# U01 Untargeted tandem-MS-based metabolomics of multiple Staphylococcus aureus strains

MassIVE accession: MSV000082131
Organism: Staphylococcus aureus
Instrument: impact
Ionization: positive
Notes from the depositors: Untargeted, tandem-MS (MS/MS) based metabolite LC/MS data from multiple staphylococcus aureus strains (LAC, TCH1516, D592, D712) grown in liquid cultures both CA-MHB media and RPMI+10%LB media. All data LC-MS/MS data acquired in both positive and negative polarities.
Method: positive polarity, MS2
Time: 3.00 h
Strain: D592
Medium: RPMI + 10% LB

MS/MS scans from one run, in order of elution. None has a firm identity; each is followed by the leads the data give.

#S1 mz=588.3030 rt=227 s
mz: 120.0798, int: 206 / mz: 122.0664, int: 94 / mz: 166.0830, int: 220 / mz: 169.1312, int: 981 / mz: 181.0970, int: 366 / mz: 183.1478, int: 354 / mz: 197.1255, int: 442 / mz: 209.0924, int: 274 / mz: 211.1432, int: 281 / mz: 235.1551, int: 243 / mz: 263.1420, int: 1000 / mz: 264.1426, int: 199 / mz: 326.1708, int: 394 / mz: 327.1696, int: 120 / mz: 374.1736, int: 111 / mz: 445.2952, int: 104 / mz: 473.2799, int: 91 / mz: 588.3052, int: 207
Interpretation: [M+H]+ of C29H41N5O8; probably CC(C)C(NC(=O)C1CCCN1)C(=O)NC(CCC(=O)O)C(=O)N1CCCC1C(=O)NC(Cc1ccccc1)C(=O)O or a near isomer. Class: Polypeptides. Estimated probability 0.76.
Chance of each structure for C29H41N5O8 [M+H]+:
  CC(C)C(NC(=O)C1CCCN1)C(=O)NC(CCC(=O)O)C(=O)N1CCCC1C(=O)NC(Cc1ccccc1)C(=O)O 0.76
  something else 0.24

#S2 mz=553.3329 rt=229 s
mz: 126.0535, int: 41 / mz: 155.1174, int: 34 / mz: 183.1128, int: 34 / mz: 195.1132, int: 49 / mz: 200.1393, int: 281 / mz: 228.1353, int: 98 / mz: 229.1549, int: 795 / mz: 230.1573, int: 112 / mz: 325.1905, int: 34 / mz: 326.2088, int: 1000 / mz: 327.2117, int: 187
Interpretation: Tentatively CCC(C)C(NC(=O)C(N)CC(N)=O)C(=O)N1CCCC1C(=O)N1CCCC1C(=O)NC(CC(C)C)C(=O)O or a related isomer (C26H44N6O7, [M+H]+). Class: Polypeptides. Estimated probability 0.52.
Chance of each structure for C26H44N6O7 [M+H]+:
  CCC(C)C(NC(=O)C(N)CC(N)=O)C(=O)N1CCCC1C(=O)N1CCCC1C(=O)NC(CC(C)C)C(=O)O 0.30
  CCC(C)C(NC(=O)C1CCCN1C(=O)C1CCCN1C(=O)C(NC(=O)C(N)CC(N)=O)C(C)CC)C(=O)O (in silico) 0.10
  something else 0.60

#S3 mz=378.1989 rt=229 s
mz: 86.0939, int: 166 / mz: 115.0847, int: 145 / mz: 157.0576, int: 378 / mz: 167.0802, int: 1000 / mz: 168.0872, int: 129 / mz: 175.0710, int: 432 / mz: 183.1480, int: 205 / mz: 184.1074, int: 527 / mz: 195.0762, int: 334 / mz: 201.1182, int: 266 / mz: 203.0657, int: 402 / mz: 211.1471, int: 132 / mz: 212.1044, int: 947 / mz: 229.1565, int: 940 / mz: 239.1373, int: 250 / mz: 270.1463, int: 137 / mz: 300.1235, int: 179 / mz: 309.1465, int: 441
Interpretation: Reads as magnesium adduct ion (MgC18H30N2O5+). Estimated probability 0.60.

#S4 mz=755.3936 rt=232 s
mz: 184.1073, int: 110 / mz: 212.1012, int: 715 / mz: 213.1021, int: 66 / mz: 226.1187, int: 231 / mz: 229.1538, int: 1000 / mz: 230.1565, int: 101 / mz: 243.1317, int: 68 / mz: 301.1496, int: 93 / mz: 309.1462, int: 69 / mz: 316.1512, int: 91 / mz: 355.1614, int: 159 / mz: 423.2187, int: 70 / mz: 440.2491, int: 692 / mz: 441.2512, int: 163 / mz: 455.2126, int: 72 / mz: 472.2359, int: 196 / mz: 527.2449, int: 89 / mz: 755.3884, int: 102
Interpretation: Ion C33H55N8O12+, likely [M+H]+ of C33H54N8O12; structure open. Estimated probability 0.80.

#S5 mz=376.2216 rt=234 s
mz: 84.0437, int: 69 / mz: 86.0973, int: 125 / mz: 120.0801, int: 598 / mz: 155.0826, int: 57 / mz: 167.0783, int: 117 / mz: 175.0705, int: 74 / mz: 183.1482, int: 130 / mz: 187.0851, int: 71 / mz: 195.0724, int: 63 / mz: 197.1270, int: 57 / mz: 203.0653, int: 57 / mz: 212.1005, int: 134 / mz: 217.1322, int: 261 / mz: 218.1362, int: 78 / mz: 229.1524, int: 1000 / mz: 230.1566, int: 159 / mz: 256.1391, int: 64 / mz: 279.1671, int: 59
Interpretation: Tentative composition C20H30N3O4+. Estimated probability 0.58.
Chance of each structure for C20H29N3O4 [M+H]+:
  Phe-Pro-Ile, CCC(C)C(NC(=O)C1CCCN1C(=O)C(N)Cc1ccccc1)C(=O)O 0.38
  CC(C)C(NC(=O)C1CCN(C(=O)C(N)Cc2ccccc2)CC1)C(=O)O 0.05
  something else 0.57

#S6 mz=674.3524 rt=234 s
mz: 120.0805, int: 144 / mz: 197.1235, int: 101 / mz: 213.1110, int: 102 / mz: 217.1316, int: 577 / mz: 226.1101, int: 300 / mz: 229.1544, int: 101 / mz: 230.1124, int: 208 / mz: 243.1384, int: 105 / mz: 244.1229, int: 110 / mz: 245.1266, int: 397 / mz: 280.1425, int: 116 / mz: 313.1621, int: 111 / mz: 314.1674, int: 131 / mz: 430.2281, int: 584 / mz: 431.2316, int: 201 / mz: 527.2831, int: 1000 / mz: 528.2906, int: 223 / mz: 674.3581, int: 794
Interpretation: Mass differences fit C6H10O4 to 528.2906. Low-mass fragments fit 120.0805 C8H10N+.

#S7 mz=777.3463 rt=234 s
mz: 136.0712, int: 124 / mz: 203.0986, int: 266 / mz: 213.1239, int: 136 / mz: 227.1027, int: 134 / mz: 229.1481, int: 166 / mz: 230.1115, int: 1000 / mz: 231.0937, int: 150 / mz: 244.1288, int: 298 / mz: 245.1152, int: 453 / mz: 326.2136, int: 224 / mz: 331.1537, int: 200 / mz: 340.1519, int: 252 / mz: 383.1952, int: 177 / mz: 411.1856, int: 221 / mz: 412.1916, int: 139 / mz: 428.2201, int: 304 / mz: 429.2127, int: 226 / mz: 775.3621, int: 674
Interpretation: Tentative composition C35H50N7O13+. What was isolated is the M+1 isotope of that ion. Estimated probability 0.52.

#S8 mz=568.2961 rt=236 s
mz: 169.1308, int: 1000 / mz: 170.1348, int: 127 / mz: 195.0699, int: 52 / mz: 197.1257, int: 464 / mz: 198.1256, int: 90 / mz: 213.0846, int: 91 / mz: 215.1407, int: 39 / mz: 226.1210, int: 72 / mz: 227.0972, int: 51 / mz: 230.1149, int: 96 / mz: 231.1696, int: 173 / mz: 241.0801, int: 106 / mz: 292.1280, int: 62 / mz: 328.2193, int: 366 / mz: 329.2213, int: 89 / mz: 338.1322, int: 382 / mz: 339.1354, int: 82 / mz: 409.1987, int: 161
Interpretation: Ion C26H42N5O9+, likely [M+H]+ of C26H41N5O9; structure open. Class: Polypeptides. Estimated probability 0.78.

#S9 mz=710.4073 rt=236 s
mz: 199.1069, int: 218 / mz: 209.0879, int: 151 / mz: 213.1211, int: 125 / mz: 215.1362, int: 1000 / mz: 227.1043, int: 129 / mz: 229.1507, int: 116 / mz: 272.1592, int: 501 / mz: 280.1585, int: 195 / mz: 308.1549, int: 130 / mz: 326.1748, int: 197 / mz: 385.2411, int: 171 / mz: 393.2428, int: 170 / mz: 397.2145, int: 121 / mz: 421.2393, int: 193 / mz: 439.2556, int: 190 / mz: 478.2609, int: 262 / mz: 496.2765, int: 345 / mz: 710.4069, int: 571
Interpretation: Tentatively CC(C)CC(NC(=O)C(NC(=O)C1CCCN1C(=O)C(N)CCC(=O)O)C(C)C)C(=O)NCC(=O)N1CCCC1C(=O)NC(C(=O)O)C(C)C or a related isomer (C33H55N7O10, [M+H]+). Class: Polypeptides. Estimated probability 0.64.
Chance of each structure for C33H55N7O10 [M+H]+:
  CC(C)CC(NC(=O)C(NC(=O)C1CCCN1C(=O)C(N)CCC(=O)O)C(C)C)C(=O)NCC(=O)N1CCCC1C(=O)NC(C(=O)O)C(C)C 0.64
  something else 0.36

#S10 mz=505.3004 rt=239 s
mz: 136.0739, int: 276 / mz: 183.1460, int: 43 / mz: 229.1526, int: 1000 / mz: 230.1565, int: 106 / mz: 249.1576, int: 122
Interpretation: Tentatively CCC(C)C(NC(=O)C1CCCN1C(=O)C(NC(=O)C(N)Cc1ccc(O)cc1)C(C)CC)C(=O)O or a related isomer (C26H40N4O6, [M+H]+). Class: Polypeptides. Estimated probability 0.53.
Chance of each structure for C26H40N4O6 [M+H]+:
  CCC(C)C(NC(=O)C1CCCN1C(=O)C(NC(=O)C(N)Cc1ccc(O)cc1)C(C)CC)C(=O)O 0.38
  CCC(C)C(NC(=O)C1CCCN1C(=O)C(CC(C)C)NC(=O)C(N)Cc1ccc(O)cc1)C(=O)O (in silico) 0.03
  CCC(C)C(NC(=O)C(N)Cc1ccc(O)cc1)C(=O)N1CCCC1C(=O)NC(CC(C)C)C(=O)O (in silico) 0.03
  something else 0.56

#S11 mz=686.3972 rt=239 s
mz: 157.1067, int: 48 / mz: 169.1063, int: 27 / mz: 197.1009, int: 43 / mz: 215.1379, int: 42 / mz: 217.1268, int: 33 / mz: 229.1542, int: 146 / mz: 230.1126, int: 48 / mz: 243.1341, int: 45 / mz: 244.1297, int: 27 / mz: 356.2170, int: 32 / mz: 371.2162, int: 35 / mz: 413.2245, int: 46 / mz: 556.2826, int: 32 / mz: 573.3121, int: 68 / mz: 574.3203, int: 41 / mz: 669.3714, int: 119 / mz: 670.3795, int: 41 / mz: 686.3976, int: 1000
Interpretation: Tentatively CCC(C)C(NC(=O)C1CCCN1C(=O)C(Cc1ccccc1)NC(=O)C1CCCN1C(=O)CNC(=O)C(N)CCCNC(=N)N)C(=O)O or a related isomer (C33H51N9O7, [M+H]+). Class: Polypeptides. Estimated probability 0.61.
Chance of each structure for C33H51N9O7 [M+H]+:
  CCC(C)C(NC(=O)C1CCCN1C(=O)C(Cc1ccccc1)NC(=O)C1CCCN1C(=O)CNC(=O)C(N)CCCNC(=N)N)C(=O)O 0.61
  CC(C)CC(NC(=O)C1CCCN1C(=O)C(Cc1ccccc1)NC(=O)C1CCCN1C(=O)CNC(=O)C(N)CCCNC(=N)N)C(=O)O (in silico) 0.03
  something else 0.36

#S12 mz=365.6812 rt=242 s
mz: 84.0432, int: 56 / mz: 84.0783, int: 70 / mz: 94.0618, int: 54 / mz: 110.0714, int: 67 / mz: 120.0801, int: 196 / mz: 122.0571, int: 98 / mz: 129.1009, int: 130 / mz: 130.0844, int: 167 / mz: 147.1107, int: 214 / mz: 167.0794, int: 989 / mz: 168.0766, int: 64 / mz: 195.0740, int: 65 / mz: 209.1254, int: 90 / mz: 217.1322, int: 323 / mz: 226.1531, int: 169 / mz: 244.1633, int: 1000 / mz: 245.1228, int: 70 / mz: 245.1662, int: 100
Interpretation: Low-mass fragments fit 147.1107 C6H15N2O2+, 120.0801 C8H10N+. Possible markers: 120.0801 (phenylalanine immonium).

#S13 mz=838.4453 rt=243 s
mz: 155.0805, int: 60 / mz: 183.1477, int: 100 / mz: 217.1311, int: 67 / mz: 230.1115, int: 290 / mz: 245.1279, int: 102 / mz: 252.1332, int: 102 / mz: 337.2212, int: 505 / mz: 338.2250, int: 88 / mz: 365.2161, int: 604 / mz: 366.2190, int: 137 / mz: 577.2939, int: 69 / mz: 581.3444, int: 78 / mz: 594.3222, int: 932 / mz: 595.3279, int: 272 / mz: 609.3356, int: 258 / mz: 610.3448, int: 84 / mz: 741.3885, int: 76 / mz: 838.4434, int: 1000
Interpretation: Tentatively CCC(C)C(NC(=O)C1CCCN1C(=O)CNC(=O)C1CCCN1C(=O)C(Cc1ccccc1)NC(=O)C1CCCN1)C(=O)N1CCCC1C(=O)NC(CC(N)=O)C(=O)O or a related isomer (C41H59N9O10, [M+H]+). Class: Peptidomimetics. Estimated probability 0.52.
Chance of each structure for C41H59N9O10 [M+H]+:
  CCC(C)C(NC(=O)C1CCCN1C(=O)CNC(=O)C1CCCN1C(=O)C(Cc1ccccc1)NC(=O)C1CCCN1)C(=O)N1CCCC1C(=O)NC(CC(N)=O)C(=O)O 0.52
  CC(C)CC(NC(=O)C1CCCN1C(=O)CNC(=O)C1CCCN1C(=O)C(Cc1ccccc1)NC(=O)C1CCCN1)C(=O)N1CCCC1C(=O)NC(CC(N)=O)C(=O)O (in silico) 0.05
  something else 0.43

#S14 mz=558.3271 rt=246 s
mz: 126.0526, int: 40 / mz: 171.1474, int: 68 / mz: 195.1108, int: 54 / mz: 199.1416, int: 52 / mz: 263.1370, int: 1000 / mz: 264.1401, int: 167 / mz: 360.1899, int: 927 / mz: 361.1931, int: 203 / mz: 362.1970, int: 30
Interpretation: [M+H]+ of C29H43N5O6; probably CC(C)C(N)C(=O)NC(C(=O)N1CCCC1C(=O)N1CCCC1C(=O)NC(Cc1ccccc1)C(=O)O)C(C)C or a near isomer. Class: Polypeptides. Estimated probability 0.78.
Chance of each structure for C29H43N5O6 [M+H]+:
  CC(C)C(N)C(=O)NC(C(=O)N1CCCC1C(=O)N1CCCC1C(=O)NC(Cc1ccccc1)C(=O)O)C(C)C 0.78
  something else 0.22

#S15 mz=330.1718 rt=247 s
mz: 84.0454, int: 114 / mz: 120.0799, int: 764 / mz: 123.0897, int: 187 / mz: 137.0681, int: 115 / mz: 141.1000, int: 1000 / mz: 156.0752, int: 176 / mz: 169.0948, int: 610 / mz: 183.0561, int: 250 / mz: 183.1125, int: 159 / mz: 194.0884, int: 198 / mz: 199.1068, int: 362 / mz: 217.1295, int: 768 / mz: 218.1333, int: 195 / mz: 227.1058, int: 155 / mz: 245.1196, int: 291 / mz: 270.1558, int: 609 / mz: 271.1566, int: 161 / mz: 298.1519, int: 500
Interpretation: Low-mass fragments fit 84.0454 C4H6NO+.

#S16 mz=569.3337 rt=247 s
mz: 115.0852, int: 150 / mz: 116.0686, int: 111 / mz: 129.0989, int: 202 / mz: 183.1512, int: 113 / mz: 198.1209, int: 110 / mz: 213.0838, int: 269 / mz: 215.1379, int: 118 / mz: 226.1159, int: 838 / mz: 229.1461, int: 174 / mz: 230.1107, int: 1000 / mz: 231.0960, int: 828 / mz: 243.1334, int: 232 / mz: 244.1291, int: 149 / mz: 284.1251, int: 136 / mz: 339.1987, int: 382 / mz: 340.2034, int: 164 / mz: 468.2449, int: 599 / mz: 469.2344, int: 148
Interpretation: Low-mass fragments fit 115.0852 C5H11N2O+.

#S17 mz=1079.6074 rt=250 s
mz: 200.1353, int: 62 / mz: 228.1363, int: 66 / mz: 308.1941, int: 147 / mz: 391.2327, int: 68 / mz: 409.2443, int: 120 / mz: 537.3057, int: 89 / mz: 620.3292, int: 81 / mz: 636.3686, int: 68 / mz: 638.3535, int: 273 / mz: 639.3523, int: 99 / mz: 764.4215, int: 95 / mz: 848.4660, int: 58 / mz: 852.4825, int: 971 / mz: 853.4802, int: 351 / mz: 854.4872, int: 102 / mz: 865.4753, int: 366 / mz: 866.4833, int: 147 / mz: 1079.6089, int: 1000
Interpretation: Tentatively CCC(C)C(NC(=O)C(N)CC(N)=O)C(=O)N1CCCC1C(=O)N1CCCC1C(=O)NC(CC(C)C)C(=O)NC(C(=O)NC(CCC(N)=O)C(=O)NC(C(=O)N1CCCC1C(=O)NC(C(=O)O)C(C)C)C(C)O)C(C)O or a related isomer (C49H82N12O15, [M+H]+). Class: Polypeptides. Estimated probability 0.51.
Chance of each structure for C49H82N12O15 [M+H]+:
  CCC(C)C(NC(=O)C(N)CC(N)=O)C(=O)N1CCCC1C(=O)N1CCCC1C(=O)NC(CC(C)C)C(=O)NC(C(=O)NC(CCC(N)=O)C(=O)NC(C(=O)N1CCCC1C(=O)NC(C(=O)O)C(C)C)C(C)O)C(C)O 0.34
  CC(C)CC(NC(=O)C1CCCN1C(=O)C1CCCN1C(=O)C(CC(C)C)NC(=O)C(N)CC(N)=O)C(=O)NC(C(=O)NC(CCC(N)=O)C(=O)NC(C(=O)N1CCCC1C(=O)NC(C(=O)O)C(C)C)C(C)O)C(C)O (in silico) 0.03
  something else 0.63

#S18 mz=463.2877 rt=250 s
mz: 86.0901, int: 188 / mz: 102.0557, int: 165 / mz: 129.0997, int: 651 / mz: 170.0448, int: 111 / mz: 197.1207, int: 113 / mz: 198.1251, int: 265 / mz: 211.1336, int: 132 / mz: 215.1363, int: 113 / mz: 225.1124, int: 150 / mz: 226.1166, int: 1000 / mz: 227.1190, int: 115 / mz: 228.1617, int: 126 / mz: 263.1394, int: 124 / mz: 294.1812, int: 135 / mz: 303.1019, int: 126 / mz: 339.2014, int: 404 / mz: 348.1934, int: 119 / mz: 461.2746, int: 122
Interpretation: Low-mass fragments fit 102.0557 C4H8NO2+.

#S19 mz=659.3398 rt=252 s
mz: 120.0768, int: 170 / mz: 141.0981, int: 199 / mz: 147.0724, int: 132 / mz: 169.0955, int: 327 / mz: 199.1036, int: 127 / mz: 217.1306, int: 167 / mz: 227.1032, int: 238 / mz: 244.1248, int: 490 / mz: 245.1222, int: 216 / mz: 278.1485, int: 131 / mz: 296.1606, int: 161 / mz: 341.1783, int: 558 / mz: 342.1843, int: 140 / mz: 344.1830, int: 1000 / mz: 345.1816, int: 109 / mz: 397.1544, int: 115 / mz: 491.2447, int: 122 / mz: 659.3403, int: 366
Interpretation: Ion C32H47N6O9+, likely [M+H]+ of C32H46N6O9; structure open. Estimated probability 0.81.
Chance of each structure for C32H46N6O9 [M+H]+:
  CC(N)C(=O)N1CCCC1C(=O)NC(Cc1ccccc1)C(=O)N1CCCC1C(=O)NC(CCC(=O)O)C(=O)NC(C(=O)O)C(C)C (in silico) 0.13
  something else 0.87

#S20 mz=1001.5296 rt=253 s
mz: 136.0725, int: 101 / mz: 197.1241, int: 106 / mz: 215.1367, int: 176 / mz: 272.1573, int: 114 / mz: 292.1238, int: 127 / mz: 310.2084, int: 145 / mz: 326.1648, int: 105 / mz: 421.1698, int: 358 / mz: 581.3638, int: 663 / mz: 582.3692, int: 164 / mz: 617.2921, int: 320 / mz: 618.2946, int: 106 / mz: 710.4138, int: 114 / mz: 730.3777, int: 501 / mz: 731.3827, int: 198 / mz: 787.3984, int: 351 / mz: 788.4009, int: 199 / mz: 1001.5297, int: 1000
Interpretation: Ion C47H73N10O14+, likely [M+H]+ of C47H72N10O14; structure open. Class: Carboxylic acids and derivatives. Estimated probability 0.85.
Chance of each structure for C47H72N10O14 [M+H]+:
  CC(C)CC(NC(=O)C(NC(=O)C1CCCN1C(=O)C(CCC(=O)O)NC(=O)C(CCC(N)=O)NC(=O)C(N)Cc1ccc(O)cc1)C(C)C)C(=O)NCC(=O)N1CCCC1C(=O)NC(C(=O)O)C(C)C 0.43
  something else 0.57

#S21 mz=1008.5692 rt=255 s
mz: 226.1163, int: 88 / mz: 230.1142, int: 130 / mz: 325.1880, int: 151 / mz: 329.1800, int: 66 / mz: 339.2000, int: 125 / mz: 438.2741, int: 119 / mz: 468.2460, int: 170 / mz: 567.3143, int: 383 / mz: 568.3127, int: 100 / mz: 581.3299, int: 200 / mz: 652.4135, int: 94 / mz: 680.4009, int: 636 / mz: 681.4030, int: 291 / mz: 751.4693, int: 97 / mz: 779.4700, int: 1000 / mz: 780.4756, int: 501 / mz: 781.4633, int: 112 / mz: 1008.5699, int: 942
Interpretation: Tentatively CCC(C)C(NC(=O)C(CCC(=O)O)NC(=O)C(CC(C)C)NC(=O)C(CCC(N)=O)NC(=O)C1CCCN1C(=O)C(N)C(C)C)C(=O)NC(C(=O)N1CCCC1C(=O)NC(CC(N)=O)C(=O)O)C(C)C or a related isomer (C46H77N11O14, [M+H]+). Estimated probability 0.63.
Chance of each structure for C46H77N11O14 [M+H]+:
  CCC(C)C(NC(=O)C(CCC(=O)O)NC(=O)C(CC(C)C)NC(=O)C(CCC(N)=O)NC(=O)C1CCCN1C(=O)C(N)C(C)C)C(=O)NC(C(=O)N1CCCC1C(=O)NC(CC(N)=O)C(=O)O)C(C)C 0.63
  something else 0.37

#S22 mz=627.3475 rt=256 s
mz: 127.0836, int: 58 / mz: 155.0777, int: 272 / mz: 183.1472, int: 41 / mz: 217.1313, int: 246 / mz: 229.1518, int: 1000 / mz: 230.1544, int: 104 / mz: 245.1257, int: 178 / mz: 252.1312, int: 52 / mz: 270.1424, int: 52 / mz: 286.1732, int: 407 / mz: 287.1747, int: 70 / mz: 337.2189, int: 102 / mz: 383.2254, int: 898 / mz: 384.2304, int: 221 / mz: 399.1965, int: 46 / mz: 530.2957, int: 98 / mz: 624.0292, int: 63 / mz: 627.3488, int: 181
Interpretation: [M+H]+ of C32H46N6O7; probably Isoleucine, L-prolyl-phenylalanyl-prolylglycyl-prolyl-, CCC(C)C(NC(=O)C1CCCN1C(=O)CNC(=O)C1CCCN1C(=O)C(Cc1ccccc1)NC(=O)C1CCCN1)C(=O)O or a near isomer. Class: Polypeptides. Estimated probability 0.71.
Chance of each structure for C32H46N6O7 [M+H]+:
  Isoleucine, L-prolyl-phenylalanyl-prolylglycyl-prolyl-, CCC(C)C(NC(=O)C1CCCN1C(=O)CNC(=O)C1CCCN1C(=O)C(Cc1ccccc1)NC(=O)C1CCCN1)C(=O)O 0.71
  CC(C)CC(NC(=O)C1CCCN1C(=O)CNC(=O)C1CCCN1C(=O)C(Cc1ccccc1)NC(=O)C1CCCN1)C(=O)O (in silico) 0.03
  something else 0.26

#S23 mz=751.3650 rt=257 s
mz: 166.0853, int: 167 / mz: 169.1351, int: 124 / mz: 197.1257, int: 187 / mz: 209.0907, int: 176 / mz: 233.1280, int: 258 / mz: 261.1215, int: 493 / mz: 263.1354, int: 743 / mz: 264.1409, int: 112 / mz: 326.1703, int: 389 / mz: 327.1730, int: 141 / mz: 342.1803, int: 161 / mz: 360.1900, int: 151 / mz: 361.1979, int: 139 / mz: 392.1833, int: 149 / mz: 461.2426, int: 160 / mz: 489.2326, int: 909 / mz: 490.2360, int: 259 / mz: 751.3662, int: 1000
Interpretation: [M+H]+ of C38H50N6O10; probably CC(C)C(NC(=O)C1CCCN1C(=O)C(N)Cc1ccc(O)cc1)C(=O)NC(CCC(=O)O)C(=O)N1CCCC1C(=O)NC(Cc1ccccc1)C(=O)O or a near isomer. Class: Carboxylic acids and derivatives. Estimated probability 0.76.
Chance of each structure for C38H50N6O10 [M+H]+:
  CC(C)C(NC(=O)C1CCCN1C(=O)C(N)Cc1ccc(O)cc1)C(=O)NC(CCC(=O)O)C(=O)N1CCCC1C(=O)NC(Cc1ccccc1)C(=O)O 0.76
  something else 0.24

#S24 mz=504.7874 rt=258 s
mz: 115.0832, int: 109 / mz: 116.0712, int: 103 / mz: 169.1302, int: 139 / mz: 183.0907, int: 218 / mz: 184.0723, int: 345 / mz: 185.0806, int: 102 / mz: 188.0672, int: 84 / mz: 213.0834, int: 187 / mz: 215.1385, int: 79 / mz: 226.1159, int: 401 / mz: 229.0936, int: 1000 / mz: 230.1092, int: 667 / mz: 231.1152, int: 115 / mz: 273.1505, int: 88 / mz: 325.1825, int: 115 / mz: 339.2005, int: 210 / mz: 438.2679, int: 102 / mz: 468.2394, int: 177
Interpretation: Low-mass fragments fit 116.0712 C5H10NO2+.

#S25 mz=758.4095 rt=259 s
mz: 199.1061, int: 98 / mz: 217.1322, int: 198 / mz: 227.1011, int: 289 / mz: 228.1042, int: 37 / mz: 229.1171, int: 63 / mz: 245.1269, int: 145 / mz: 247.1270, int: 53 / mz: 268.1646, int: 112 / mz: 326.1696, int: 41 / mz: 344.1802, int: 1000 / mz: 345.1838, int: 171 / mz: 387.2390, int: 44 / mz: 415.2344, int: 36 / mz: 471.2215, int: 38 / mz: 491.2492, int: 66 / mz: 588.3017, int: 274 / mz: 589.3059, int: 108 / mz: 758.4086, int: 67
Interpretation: Ion C37H56N7O10+, likely [M+H]+ of C37H55N7O10; structure open. Class: Carboxylic acids and derivatives. Estimated probability 0.88.
Chance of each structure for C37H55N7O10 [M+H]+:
  CC(NC(=O)C(N)C(C)C)C(=O)N1CCCC1C(=O)NC(Cc1ccccc1)C(=O)N1CCCC1C(=O)NC(CCC(=O)O)C(=O)NC(C(=O)O)C(C)C (in silico) 0.22
  something else 0.78
